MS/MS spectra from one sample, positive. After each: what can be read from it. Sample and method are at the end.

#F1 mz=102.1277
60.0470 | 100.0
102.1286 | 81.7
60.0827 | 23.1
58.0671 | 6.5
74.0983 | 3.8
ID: Best ion formula, uncertain: C6H16N+. Some main peaks are unassigned, so the spectrum may be mixed. RT 131 s.

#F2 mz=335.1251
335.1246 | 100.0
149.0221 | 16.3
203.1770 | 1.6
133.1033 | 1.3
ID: Best ion formula, uncertain: C19H20NaO4+. This scan alone may not settle the call. RT 142 s.
Annotated peaks: 335.1246 C19H20NaO4+ (precursor); 149.0221 C8H5O3+

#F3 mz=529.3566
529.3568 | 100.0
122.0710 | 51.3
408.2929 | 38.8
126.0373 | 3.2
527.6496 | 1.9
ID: Likely formula C30H49N4O2S ([M]+, ion C30H49N4O2S+). Class: Diazines. RT 148 s.
Candidates for C30H49N4O2S [M]+, with the chance of each: CCCCCCCCC=CCCCCCCCC(=O)OCCc1sc[n+](Cc2cnc(C)nc2N)c1C (in silico) (0.14); not listed (0.86)
Annotated peaks: 529.3568 C30H49N4O2S+ (precursor); 408.2929 C24H42NO2S+; 126.0373 C6H8NS+; 122.0710 C6H8N3+

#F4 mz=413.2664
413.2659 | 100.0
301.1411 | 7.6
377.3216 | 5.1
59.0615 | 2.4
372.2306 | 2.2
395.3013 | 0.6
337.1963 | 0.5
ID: Tentatively Diisooctyl phthalate, CC(C)CCCCCOC(=O)c1ccccc1C(=O)OCCCCCC(C)C or a related isomer (C24H38O4, [M+Na]+). RT 150 s.

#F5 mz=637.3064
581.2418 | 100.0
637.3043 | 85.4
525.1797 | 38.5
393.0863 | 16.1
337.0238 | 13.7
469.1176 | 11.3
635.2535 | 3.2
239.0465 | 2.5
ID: Best ion formula, uncertain: C33H51O8P2+. This ion alone may not settle the call. RT 163 s.
Annotated peaks: 637.3043 C33H51O8P2+ (precursor); 581.2418 C29H43O8P2+ loss of C4H8; 525.1797 C25H35O8P2+; 469.1176 C21H27O8P2+; 393.0863 C15H23O8P2+

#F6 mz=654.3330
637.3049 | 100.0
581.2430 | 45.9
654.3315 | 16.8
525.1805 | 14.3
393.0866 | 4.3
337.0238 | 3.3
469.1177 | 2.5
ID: Tentatively CC(C)(C)c1ccc(OP2(=O)OCC3(CO2)COP(=O)(Oc2ccc(C(C)(C)C)cc2C(C)(C)C)OC3)c(C(C)(C)C)c1 (C33H50O8P2, [M+NH4]+). RT 163 s.
Candidates for C33H50O8P2 [M+NH4]+, with the chance of each: CC(C)(C)c1ccc(OP2(=O)OCC3(CO2)COP(=O)(Oc2ccc(C(C)(C)C)cc2C(C)(C)C)OC3)c(C(C)(C)C)c1 (0.63); not listed (0.37)
Annotated peaks: 654.3315 C33H54NO8P2+ (precursor); 637.3049 C33H51O8P2+ loss of NH3; 581.2430 C29H43O8P2+ loss of C4H11N; 525.1805 C25H35O8P2+; 393.0866 C15H23O8P2+

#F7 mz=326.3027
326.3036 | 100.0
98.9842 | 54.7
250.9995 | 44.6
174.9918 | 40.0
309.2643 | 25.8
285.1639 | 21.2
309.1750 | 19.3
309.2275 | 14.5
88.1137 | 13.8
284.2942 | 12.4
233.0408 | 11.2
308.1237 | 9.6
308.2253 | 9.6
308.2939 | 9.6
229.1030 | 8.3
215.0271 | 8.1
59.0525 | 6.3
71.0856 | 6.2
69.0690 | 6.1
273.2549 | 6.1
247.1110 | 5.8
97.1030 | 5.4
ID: Fragments with one fitting formula: 71.0856 C5H11+, 69.0690 C5H9+. No confident formula. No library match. RT 167 s.

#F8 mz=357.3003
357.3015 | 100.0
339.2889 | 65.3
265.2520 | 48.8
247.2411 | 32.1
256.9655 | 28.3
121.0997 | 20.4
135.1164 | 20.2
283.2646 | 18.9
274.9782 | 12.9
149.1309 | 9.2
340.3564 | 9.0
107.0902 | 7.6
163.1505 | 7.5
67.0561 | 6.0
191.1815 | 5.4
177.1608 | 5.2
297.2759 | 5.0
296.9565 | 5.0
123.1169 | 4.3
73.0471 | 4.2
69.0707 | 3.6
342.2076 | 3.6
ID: Likely formula C21H40O4 ([M+H]+, ion C21H41O4+). Class: Glycerolipids. This scan alone may not settle the call. RT 181 s.
Annotated peaks: 357.3015 C21H41O4+ (precursor); 339.2889 C21H39O3+ loss of H2O; 283.2646 C18H35O2+ loss of C3H6O2; 265.2520 C18H33O+ loss of C3H8O3; 247.2411 C18H31+; 135.1164 C10H15+; 123.1169 C9H15+; 69.0707 C5H9+

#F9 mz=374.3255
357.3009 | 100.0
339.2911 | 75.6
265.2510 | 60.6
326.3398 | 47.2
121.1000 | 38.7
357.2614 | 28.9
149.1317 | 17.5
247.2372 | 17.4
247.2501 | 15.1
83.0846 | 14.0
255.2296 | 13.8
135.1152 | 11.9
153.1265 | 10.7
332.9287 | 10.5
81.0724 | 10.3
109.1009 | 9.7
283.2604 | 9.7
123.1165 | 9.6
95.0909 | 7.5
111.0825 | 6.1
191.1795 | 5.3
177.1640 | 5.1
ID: Probably MG 18:1, C21H40O4, as [M+NH4]+. RT 181 s.
Annotated peaks: 357.3009 C21H41O4+ loss of NH3; 339.2911 C21H39O3+ loss of H2O + NH3; 265.2510 C18H33O+; 255.2296 C16H31O2+; 191.1795 C14H23+; 177.1640 C13H21+; 153.1265 C10H17O+; 149.1317 C11H17+; 123.1165 C9H15+; 121.1000 C9H13+; 109.1009 C8H13+; 83.0846 C6H11+

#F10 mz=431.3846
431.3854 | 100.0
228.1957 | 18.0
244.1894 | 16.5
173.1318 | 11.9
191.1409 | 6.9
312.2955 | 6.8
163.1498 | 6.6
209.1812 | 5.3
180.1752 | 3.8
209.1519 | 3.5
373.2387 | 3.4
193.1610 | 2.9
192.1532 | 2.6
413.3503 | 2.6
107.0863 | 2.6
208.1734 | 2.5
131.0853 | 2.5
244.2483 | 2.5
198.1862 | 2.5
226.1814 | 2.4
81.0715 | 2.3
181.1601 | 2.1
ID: Fragments with one fitting formula: 173.1318 C13H17+, 131.0853 C10H11+, 107.0863 C8H11+. Candidate ion formulas, none certain: C24H51N2O4+ (54% of fragment height). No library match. RT 184 s.

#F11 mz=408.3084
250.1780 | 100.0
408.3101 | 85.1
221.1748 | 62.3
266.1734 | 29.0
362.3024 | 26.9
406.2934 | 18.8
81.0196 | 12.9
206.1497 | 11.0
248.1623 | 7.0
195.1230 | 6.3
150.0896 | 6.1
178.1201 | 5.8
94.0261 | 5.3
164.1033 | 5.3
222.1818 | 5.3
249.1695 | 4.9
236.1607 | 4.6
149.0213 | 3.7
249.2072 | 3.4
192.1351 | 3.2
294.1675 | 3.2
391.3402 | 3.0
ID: Losses from the precursor: CH2O2 to 362.3024. Candidate ion formulas, none certain: C24H42NO4+ (80% of fragment height); C22H43NNaO4+ (100% of fragment height). The first would be C24H41NO4 as [M+H]+. Under C24H42NO4+: peaks explained: 362.3024 C23H40NO2+, 266.1734 C15H24NO3+, 250.1780 C15H24NO2+, 248.1623 C15H22NO2+, 221.1748 C11H25O4+. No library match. RT 189 s.

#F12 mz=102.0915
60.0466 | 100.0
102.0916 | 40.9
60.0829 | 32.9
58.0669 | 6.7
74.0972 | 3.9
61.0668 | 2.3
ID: Best ion formula, uncertain: C5H12NO+. RT 190 s.

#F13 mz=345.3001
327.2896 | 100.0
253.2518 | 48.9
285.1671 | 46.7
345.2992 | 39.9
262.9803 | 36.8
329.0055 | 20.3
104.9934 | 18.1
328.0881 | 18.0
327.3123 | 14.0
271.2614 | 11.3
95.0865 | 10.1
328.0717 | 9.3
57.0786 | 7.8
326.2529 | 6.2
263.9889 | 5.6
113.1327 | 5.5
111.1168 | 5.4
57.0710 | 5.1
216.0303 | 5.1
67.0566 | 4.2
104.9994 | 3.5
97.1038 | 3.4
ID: Tentatively the lipid MG 17:0 (C20H40O4, [M+H]+). RT 199 s.
Annotated peaks: 345.2992 C20H41O4+ (precursor); 327.2896 C20H39O3+ loss of H2O; 271.2614 C17H35O2+ loss of C3H6O2; 253.2518 C17H33O+ loss of C3H8O3; 113.1327 C8H17+; 111.1168 C8H15+; 95.0865 C7H11+

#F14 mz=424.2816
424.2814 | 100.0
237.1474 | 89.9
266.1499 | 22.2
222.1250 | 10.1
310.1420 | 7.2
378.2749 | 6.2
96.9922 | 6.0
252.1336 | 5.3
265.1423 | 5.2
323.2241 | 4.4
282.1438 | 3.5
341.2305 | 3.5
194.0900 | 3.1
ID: Candidate ion formulas, none certain: C22H38N3O5+ (84% of fragment height). The first would be C22H37N3O5 as [M+H]+. Under C22H38N3O5+: main product ions: 378.2749 C21H36N3O3+, 266.1499 C13H20N3O3+, 265.1423 C15H21O4+, 252.1336 C12H18N3O3+, 237.1474 C14H21O3+, 96.9922 C4HO3+. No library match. RT 200 s.

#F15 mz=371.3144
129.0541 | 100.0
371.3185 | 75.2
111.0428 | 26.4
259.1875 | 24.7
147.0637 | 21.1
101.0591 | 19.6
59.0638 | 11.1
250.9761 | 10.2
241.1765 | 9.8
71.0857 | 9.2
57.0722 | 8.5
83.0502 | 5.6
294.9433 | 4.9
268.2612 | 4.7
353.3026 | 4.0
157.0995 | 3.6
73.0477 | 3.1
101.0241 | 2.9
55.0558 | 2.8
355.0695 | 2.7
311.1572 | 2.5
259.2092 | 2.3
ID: Candidate ion formulas, none certain: C22H43O4+ (52% of fragment height). The first would be C22H42O4 as [M+H]+. Under C22H43O4+: peaks explained: 353.3026 C22H41O3+, 147.0637 C6H11O4+, 129.0541 C6H9O3+, 111.0428 C6H7O2+, 101.0591 C5H9O2+, 83.0502 C5H7O+, 71.0857 C5H11+. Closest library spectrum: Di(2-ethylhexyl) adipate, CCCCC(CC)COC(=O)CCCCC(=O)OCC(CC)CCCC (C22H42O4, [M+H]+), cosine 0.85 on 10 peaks; too weak to name it. RT 214 s.

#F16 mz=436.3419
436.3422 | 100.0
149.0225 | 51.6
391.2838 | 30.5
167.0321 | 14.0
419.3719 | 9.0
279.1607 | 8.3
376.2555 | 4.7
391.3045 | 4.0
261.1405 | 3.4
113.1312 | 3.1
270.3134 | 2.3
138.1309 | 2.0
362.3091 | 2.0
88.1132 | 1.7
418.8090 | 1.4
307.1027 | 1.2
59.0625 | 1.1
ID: Best ion formula, uncertain: C26H46NO4+. This spectrum alone may not be enough to confirm it. RT 225 s.
Annotated peaks: 436.3422 C26H46NO4+ (precursor); 391.2838 C24H39O4+ loss of C2H7N; 270.3134 C18H40N+; 149.0225 C8H5O3+; 113.1312 C8H17+

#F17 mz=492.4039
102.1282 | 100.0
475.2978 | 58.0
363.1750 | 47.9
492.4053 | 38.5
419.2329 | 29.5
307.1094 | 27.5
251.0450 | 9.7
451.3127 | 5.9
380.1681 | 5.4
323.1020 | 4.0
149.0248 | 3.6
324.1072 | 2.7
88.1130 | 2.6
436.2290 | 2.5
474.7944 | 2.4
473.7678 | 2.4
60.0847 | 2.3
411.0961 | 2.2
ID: Best ion formula, uncertain: C30H54NO4+. This spectrum alone may not be enough to confirm it. RT 233 s.

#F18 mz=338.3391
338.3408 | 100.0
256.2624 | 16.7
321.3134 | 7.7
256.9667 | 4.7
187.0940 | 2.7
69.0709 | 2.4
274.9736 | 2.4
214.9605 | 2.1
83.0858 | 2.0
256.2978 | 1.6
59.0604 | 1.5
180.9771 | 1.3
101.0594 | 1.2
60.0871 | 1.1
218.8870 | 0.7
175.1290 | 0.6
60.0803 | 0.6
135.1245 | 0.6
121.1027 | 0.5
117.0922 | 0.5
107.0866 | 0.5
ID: Best ion formula, uncertain: C22H44NO+. This scan alone may not settle the call. RT 257 s.
Annotated peaks: 338.3408 C22H44NO+ (precursor); 321.3134 C22H41O+ loss of NH3; 256.2978 C17H38N+ loss of C5H6O; 256.2624 C16H34NO+ loss of C6H10; 83.0858 C6H11+; 69.0709 C5H9+

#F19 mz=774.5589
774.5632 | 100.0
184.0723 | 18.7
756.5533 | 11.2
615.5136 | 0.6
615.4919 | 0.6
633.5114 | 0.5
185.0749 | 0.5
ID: Probably PC 34:2;O, C42H80NO9P, as [M+H]+. RT 263 s.
Annotated peaks: 774.5632 C42H81NO9P+ (precursor); 756.5533 C42H79NO8P+ loss of H2O; 184.0723 C5H15NO4P+

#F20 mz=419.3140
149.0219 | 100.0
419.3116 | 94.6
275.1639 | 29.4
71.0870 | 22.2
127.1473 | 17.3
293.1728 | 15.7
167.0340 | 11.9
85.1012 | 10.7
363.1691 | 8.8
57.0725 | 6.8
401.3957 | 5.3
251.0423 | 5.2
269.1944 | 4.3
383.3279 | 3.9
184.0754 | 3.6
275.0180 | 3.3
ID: Likely Diisononyl phthalate, CC(C)CCCCCCOC(=O)c1ccccc1C(=O)OCCCCCCC(C)C or a close isomer (C26H42O4, [M+H]+). Class: Benzene and substituted derivatives. RT 267 s.
Candidates for C26H42O4 [M+H]+, with the chance of each: Diisononyl phthalate, CC(C)CCCCCCOC(=O)c1ccccc1C(=O)OCCCCCCC(C)C (0.75); Bis(3,5,5-trimethylhexyl) phthalate, CC(CCOC(=O)c1ccccc1C(=O)OCCC(C)CC(C)(C)C)CC(C)(C)C (0.08); not listed (0.17)
Annotated peaks: 419.3116 C26H43O4+ (precursor); 293.1728 C17H25O4+; 275.1639 C17H23O3+; 167.0340 C8H7O4+; 149.0219 C8H5O3+; 127.1473 C9H19+; 85.1012 C6H13+

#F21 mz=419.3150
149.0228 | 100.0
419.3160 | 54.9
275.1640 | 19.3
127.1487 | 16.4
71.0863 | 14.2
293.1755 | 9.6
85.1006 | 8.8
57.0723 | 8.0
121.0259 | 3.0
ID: Likely Diisononyl phthalate, CC(C)CCCCCCOC(=O)c1ccccc1C(=O)OCCCCCCC(C)C or a close isomer (C26H42O4, [M+H]+). Class: Benzene and substituted derivatives. RT 297 s.
Candidates for C26H42O4 [M+H]+, with the chance of each: Diisononyl phthalate, CC(C)CCCCCCOC(=O)c1ccccc1C(=O)OCCCCCCC(C)C (0.76); Bis(3,5,5-trimethylhexyl) phthalate, CC(CCOC(=O)c1ccccc1C(=O)OCCC(C)CC(C)(C)C)CC(C)(C)C (0.08); not listed (0.16)
Annotated peaks: 419.3160 C26H43O4+ (precursor); 293.1755 C17H25O4+; 275.1640 C17H23O3+; 149.0228 C8H5O3+; 127.1487 C9H19+; 85.1006 C6H13+; 71.0863 C5H11+

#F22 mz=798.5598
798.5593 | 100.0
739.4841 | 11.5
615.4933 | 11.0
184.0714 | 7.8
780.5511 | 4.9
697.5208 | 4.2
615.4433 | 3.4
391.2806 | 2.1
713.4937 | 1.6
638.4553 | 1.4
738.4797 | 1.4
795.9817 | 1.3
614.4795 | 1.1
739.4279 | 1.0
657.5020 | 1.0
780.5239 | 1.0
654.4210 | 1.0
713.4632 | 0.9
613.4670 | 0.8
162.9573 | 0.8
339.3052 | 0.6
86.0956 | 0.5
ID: Probably PC 34:1;O, C42H82NO9P, as [M+Na]+. RT 309 s.
Annotated peaks: 798.5593 C42H82NNaO9P+ (precursor); 780.5511 C42H80NNaO8P+ loss of H2O; 739.4841 C39H73NaO9P+ loss of C3H9N; 339.3052 C25H39+; 86.0956 C5H12N+

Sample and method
Species: Homo sapiens
Medium: delipidated serum DMEM
Method: QTOF positive mode
Treatment: oleic acid
Dose: 200 uM
Material: cells
Time: 24 h
Genotype: PPP1R3B overexpression
Strain: Huh7 Lok cell line
Study: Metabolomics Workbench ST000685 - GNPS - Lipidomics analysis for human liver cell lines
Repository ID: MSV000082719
